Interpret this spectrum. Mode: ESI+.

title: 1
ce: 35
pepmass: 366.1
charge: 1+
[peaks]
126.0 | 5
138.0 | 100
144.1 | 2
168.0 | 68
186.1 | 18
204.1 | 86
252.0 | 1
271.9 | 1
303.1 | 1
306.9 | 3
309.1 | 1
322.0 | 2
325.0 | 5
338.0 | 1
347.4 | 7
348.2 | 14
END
Best ion formula, uncertain: C14H24NO10+. This spectrum alone may not be enough to confirm it. It comes off at 46.9 min.

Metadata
Species: Homo sapiens
Instrument: Thermo LTQ XL
This injection: treatment: exercise on treadmill; method: gel loaded with 2ug_Protein; fraction: gel slice L; material: sweat; chromatography: Reversed phase; Easy-Spray PepMap 50µm x 150µm, 100Å, 2µm
Project: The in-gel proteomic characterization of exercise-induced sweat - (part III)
